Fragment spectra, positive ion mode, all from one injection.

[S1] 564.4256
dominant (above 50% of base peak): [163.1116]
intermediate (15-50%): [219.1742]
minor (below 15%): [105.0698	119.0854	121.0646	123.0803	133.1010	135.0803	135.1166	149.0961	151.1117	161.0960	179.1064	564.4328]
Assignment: Formula candidates: C33H58NO6+, score 0.66. Assuming C33H58NO6+: fragment formulas: 219.1742 C15H23O+, 163.1116 C11H15O+, 161.0960 C11H13O+, 135.0803 C9H11O+, 133.1010 C10H13+, 123.0803 C8H11O+, 121.0646 C8H9O+, 119.0854 C9H11+. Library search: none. Observed at 7.1 min.

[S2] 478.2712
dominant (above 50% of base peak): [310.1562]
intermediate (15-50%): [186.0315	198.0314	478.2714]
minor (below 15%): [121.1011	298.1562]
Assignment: Formula candidates: C26H41NO5P+, score 0.32; C28H36N3O4+, score 0.10. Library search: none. Observed at 7.2 min.

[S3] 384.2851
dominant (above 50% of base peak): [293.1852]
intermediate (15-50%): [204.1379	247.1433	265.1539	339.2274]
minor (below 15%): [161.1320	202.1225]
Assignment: Neutral losses: C2H7N to 339.2274. Fragments with one fitting formula: 161.1320 C12H17+. No formula scored well. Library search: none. Observed at 7.5 min.

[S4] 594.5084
dominant (above 50% of base peak): [279.2313 [C18H31O2+]]
intermediate (15-50%): [81.0699 [C6H9+]	95.0854 [C7H11+]	109.1012 [C8H13+]]
minor (below 15%): [93.0698 [C7H9+]	107.0853 [C8H11+]	121.1009 [C9H13+]	123.1165 [C9H15+]	135.1165 [C10H15+]	137.1326 [C10H17+]	149.1326 [C11H17+]	261.2207 [C18H29O+]	277.2156 [C18H29O2+]	559.4715 [C36H63O4+ loss of H2O + NH3]]
Assignment: Tentative composition C36H68NO5+. Observed at 7.6 min.

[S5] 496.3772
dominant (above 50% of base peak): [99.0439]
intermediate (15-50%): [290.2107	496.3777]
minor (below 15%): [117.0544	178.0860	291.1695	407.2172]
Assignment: Formula candidates: C32H50NO3+, score 0.76. Assuming C32H50NO3+: main product ions: 290.2107 C18H28NO2+, 178.0860 C10H12NO2+, 99.0439 C5H7O2+. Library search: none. Observed at 7.7 min.

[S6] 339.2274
dominant (above 50% of base peak): [204.1380 [C13H18NO+]	293.1851 [C16H25N2O3+ loss of C2H6O]]
intermediate (15-50%): [161.1323 [C12H17+]	202.1225	247.1436	265.1541 [C14H21N2O3+ loss of C4H10O]]
minor (below 15%): [81.0699 [C6H9+]	102.0547 [C4H8NO2+]	105.0697	119.0853 [C9H11+]	128.0703 [C6H10NO2+]	133.1009 [C10H13+]	147.1167 [C11H15+]	159.1166 [C12H15+]]
Assignment: Ion C18H31N2O4+, likely [M+H]+ of C18H30N2O4; structure open. Observed at 8.1 min.

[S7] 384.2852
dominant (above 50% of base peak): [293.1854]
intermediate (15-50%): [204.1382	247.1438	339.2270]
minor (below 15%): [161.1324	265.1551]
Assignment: Neutral losses: C2H7N to 339.2270. Fragments with one fitting formula: 161.1324 C12H17+. No formula scored well. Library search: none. Observed at 8.4 min.

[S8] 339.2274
dominant (above 50% of base peak): [204.1382 [C13H18NO+]	293.1852 [C16H25N2O3+ loss of C2H6O]]
intermediate (15-50%): [161.1322 [C12H17+]	247.1437	265.1544 [C14H21N2O3+ loss of C4H10O]]
minor (below 15%): [81.0700	128.0703	133.1010 [C10H13+]	147.1169 [C11H15+]	159.1171 [C12H15+]	202.1222	339.2286 [C18H31N2O4+ precursor]]
Assignment: Ion C18H31N2O4+, likely [M+H]+ of C18H30N2O4; structure open. Observed at 8.8 min.

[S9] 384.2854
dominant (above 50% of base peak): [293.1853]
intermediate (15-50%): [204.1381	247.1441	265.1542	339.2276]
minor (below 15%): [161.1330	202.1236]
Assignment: Neutral losses: C2H7N to 339.2276. Fragments with one fitting formula: 161.1330 C12H17+. No formula scored well. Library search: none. Observed at 9.2 min.

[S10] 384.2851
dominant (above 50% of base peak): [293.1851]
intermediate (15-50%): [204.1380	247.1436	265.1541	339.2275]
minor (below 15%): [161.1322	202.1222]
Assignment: Neutral losses: C2H7N to 339.2275. Fragments with one fitting formula: 161.1322 C12H17+. No formula scored well. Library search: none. Observed at 10.0 min.

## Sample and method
Species: Homo sapiens
Acquired on: Q Exactive
Clinical group: no disease reported
Material: tooth powder
Extract: methanol-water (1:1)
Method: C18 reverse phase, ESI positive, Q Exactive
Title: phase2 1000 teeth
